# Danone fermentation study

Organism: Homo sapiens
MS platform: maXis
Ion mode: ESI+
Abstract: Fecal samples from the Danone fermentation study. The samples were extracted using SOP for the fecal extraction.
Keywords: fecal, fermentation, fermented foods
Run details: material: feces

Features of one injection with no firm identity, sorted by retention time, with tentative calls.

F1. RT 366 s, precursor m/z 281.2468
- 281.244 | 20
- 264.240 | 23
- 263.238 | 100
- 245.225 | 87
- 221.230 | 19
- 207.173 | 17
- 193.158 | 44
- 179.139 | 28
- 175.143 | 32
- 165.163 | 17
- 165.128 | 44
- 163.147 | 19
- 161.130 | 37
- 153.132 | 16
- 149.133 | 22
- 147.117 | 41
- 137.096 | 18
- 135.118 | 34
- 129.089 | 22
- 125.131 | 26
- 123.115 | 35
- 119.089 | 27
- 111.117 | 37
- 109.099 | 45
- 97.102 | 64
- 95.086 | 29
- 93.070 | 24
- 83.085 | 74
Composition C18H33O2+; not identified further. A better scan would help confirm this.

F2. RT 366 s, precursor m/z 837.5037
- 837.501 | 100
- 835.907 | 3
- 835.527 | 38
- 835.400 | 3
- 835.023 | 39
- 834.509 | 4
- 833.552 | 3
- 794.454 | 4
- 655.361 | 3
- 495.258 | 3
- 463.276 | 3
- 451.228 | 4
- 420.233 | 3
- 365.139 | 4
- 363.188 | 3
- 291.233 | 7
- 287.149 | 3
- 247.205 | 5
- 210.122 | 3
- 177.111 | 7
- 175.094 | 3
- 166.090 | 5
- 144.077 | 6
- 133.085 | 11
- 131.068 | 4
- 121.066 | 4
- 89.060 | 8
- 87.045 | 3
Fragments with one fitting formula: 144.077 C5H10N3O2+, 133.085 C6H13O3+, 89.060 C4H9O2+. Often a marker: 133.085 (polyethylene glycol unit), 89.060 (polyethylene glycol unit); isomers are possible. No formula scored well. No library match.

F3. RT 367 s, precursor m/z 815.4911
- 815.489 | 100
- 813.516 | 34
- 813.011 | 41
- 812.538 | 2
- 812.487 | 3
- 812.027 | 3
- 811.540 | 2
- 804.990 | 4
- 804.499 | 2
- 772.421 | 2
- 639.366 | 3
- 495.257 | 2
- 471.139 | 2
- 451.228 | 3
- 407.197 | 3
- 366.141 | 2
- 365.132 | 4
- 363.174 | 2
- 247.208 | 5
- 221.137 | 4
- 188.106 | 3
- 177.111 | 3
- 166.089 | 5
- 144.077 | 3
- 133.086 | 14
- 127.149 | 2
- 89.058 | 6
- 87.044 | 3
Fragments with one fitting formula: 133.086 C6H13O3+, 87.044 C4H7O2+. Often a marker: 133.086 (polyethylene glycol unit); isomers are possible. No formula scored well. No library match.

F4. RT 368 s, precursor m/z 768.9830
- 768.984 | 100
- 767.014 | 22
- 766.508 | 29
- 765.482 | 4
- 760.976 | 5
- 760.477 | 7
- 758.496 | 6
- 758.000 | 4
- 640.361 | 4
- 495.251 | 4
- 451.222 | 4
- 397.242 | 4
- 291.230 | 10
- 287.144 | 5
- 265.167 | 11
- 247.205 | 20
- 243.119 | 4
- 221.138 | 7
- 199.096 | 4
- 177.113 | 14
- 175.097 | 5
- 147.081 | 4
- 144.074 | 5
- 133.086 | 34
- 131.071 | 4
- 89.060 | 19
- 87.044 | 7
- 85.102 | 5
Fragments with one fitting formula: 89.060 C4H9O2+, 87.044 C4H7O2+. Often a marker: 89.060 (polyethylene glycol unit); isomers are possible. No formula scored well. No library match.

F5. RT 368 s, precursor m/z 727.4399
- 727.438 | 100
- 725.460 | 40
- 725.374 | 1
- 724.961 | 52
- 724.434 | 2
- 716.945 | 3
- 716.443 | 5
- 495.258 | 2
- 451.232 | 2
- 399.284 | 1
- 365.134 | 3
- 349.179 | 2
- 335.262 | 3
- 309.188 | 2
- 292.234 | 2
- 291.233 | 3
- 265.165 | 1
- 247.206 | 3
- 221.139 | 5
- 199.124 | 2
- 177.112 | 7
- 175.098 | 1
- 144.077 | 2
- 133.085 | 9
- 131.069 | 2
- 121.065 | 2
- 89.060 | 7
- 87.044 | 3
Fragments with one fitting formula: 133.085 C6H13O3+, 89.060 C4H9O2+. Often a marker: 133.085 (polyethylene glycol unit); isomers are possible. No formula scored well. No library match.

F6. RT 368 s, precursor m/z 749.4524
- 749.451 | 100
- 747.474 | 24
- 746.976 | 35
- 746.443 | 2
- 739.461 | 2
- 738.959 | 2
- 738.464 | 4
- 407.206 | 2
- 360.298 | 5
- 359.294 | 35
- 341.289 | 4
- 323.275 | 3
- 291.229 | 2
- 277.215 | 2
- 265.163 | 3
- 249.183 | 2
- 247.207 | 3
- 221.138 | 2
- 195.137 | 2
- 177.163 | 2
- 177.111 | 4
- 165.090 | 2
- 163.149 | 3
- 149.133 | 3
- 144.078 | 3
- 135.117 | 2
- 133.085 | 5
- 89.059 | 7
Fragments with one fitting formula: 149.133 C11H17+, 135.117 C10H15+, 133.085 C6H13O3+, 89.059 C4H9O2+. Often a marker: 89.059 (polyethylene glycol unit); isomers are possible. No formula scored well. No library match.

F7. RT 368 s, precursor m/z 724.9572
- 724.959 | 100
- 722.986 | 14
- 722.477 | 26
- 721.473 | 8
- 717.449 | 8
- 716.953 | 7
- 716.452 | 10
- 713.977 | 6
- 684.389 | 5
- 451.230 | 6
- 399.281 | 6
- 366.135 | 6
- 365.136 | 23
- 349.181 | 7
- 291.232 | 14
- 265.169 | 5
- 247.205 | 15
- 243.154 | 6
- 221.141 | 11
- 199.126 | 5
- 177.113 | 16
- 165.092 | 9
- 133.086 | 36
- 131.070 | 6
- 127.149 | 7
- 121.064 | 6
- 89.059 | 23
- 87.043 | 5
Fragments with one fitting formula: 133.086 C6H13O3+, 131.070 C6H11O3+, 89.059 C4H9O2+. Often a marker: 133.086 (polyethylene glycol unit), 89.059 (polyethylene glycol unit); isomers are possible. No formula scored well. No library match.

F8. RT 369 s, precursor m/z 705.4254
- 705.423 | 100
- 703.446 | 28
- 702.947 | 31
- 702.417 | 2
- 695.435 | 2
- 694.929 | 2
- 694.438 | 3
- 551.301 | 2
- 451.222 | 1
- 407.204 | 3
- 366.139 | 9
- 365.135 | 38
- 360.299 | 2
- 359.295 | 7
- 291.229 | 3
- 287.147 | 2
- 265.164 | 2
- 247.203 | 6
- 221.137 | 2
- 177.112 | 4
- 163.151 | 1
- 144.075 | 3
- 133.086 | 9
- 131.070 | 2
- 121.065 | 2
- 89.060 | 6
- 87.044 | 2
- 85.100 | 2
Fragments with one fitting formula: 133.086 C6H13O3+, 131.070 C6H11O3+, 121.065 C8H9O+, 89.060 C4H9O2+. Often a marker: 133.086 (polyethylene glycol unit), 89.060 (polyethylene glycol unit); isomers are possible. No formula scored well. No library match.

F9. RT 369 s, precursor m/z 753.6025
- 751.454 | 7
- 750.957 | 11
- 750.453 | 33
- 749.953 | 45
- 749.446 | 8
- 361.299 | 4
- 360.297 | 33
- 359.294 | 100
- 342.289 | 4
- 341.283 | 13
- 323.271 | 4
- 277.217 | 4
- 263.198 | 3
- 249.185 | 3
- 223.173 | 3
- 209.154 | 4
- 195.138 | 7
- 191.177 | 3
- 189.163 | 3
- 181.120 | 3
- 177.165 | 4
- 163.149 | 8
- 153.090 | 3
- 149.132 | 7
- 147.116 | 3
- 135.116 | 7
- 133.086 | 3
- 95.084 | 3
Composition C48H81O6+; not identified further. Much of the strong signal is not assigned to this ion.

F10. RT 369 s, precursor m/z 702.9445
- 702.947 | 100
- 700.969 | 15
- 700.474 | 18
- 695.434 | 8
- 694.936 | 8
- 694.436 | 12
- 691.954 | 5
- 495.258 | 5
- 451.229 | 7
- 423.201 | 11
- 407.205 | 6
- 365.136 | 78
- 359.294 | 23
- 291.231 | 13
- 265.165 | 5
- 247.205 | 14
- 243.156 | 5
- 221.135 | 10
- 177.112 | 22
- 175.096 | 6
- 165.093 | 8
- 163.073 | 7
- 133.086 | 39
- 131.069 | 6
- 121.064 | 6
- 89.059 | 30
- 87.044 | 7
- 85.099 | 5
Fragments with one fitting formula: 133.086 C6H13O3+, 121.064 C8H9O+, 87.044 C4H7O2+. Often a marker: 133.086 (polyethylene glycol unit); isomers are possible. No formula scored well. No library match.

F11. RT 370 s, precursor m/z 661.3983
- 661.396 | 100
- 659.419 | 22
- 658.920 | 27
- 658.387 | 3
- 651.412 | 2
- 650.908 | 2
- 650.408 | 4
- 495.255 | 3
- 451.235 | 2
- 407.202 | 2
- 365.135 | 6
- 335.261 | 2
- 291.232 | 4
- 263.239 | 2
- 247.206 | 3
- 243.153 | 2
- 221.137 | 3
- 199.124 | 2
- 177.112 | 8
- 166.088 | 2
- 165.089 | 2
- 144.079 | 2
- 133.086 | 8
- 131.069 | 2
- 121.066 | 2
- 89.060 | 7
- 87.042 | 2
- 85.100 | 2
Ion formula probably C30H61O15+.

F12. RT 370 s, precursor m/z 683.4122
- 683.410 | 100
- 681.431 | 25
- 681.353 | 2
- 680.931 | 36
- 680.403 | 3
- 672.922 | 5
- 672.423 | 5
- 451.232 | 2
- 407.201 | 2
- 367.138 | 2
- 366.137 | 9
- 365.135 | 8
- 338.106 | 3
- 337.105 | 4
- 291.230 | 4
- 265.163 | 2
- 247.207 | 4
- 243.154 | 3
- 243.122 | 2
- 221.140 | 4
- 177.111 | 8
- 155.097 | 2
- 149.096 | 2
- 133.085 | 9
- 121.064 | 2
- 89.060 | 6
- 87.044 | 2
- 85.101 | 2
Fragments with one fitting formula: 149.096 C10H13O+, 121.064 C8H9O+, 89.060 C4H9O2+, 87.044 C4H7O2+. Often a marker: 89.060 (polyethylene glycol unit); isomers are possible. No formula scored well. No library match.

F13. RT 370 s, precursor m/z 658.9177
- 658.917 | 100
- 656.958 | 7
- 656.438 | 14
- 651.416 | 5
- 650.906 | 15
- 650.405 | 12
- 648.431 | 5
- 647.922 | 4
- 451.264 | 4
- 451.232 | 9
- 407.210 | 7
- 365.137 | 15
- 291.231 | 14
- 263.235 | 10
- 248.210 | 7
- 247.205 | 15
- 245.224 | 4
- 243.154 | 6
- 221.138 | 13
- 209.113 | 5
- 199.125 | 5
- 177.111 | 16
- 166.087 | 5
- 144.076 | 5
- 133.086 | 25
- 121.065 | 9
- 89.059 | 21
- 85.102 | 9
Fragments with one fitting formula: 133.086 C6H13O3+, 121.065 C8H9O+, 89.059 C4H9O2+. Often a marker: 133.086 (polyethylene glycol unit), 89.059 (polyethylene glycol unit); isomers are possible. No formula scored well. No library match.

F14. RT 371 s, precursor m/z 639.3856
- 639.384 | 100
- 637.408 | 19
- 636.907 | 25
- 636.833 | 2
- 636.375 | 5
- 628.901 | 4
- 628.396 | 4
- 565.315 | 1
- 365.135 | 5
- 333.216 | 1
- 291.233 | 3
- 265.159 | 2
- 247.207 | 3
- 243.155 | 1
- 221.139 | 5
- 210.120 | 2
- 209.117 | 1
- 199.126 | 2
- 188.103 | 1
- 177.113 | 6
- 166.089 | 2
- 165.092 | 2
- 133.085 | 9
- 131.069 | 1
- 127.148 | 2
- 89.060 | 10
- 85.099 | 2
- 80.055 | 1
Fragments with one fitting formula: 133.085 C6H13O3+, 127.148 C9H19+, 89.060 C4H9O2+. Often a marker: 133.085 (polyethylene glycol unit), 89.060 (polyethylene glycol unit); isomers are possible. No formula scored well. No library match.

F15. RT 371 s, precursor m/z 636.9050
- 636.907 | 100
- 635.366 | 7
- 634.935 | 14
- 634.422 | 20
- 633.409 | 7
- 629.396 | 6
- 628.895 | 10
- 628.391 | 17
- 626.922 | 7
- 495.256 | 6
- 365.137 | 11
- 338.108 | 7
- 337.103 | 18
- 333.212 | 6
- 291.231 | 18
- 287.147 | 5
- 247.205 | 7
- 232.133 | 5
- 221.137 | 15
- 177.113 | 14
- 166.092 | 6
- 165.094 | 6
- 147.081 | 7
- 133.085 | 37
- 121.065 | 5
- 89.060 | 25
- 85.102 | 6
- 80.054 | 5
Fragments with one fitting formula: 121.065 C8H9O+, 89.060 C4H9O2+. Often a marker: 89.060 (polyethylene glycol unit); isomers are possible. No formula scored well. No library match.

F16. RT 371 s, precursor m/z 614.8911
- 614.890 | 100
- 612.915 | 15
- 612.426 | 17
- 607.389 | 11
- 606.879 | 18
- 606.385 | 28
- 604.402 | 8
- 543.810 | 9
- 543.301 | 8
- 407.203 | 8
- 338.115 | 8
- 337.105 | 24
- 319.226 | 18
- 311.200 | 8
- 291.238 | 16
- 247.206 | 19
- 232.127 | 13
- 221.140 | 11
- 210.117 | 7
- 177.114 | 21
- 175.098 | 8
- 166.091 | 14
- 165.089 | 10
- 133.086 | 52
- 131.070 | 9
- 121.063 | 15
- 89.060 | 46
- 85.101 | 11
Fragments with one fitting formula: 133.086 C6H13O3+, 131.070 C6H11O3+, 89.060 C4H9O2+, 85.101 C6H13+. Often a marker: 133.086 (polyethylene glycol unit), 89.060 (polyethylene glycol unit); isomers are possible. No formula scored well. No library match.

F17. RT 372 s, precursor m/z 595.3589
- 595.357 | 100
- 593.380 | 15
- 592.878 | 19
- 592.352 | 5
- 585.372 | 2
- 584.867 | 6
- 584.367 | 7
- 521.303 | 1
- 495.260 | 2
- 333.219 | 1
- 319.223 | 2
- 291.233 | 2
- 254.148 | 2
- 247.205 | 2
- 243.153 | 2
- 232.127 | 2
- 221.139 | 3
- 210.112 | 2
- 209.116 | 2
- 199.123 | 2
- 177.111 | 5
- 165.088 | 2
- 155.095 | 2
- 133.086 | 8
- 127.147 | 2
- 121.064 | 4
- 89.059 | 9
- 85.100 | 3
Fragments with one fitting formula: 133.086 C6H13O3+, 121.064 C8H9O+, 89.059 C4H9O2+. Often a marker: 133.086 (polyethylene glycol unit), 89.059 (polyethylene glycol unit); isomers are possible. No formula scored well. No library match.

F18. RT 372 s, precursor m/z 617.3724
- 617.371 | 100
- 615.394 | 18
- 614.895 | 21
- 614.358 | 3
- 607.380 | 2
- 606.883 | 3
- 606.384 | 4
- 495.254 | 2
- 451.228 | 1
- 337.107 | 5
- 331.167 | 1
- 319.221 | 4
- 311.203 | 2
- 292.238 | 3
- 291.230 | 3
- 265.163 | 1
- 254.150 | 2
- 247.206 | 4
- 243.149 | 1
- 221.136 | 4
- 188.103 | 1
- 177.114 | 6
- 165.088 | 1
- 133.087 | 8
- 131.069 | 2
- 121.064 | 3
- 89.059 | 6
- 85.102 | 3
Fragments with one fitting formula: 121.064 C8H9O+, 89.059 C4H9O2+. Often a marker: 89.059 (polyethylene glycol unit); isomers are possible. No formula scored well. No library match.

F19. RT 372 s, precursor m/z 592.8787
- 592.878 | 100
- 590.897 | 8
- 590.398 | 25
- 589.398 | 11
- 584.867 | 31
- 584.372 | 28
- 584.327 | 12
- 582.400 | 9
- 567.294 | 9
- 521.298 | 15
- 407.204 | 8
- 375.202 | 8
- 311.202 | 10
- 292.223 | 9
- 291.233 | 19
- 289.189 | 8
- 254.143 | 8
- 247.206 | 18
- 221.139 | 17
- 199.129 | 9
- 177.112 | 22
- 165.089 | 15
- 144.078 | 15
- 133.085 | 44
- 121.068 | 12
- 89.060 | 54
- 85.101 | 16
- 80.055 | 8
Fragments with one fitting formula: 133.085 C6H13O3+, 89.060 C4H9O2+, 85.101 C6H13+. Often a marker: 133.085 (polyethylene glycol unit), 89.060 (polyethylene glycol unit); isomers are possible. No formula scored well. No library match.
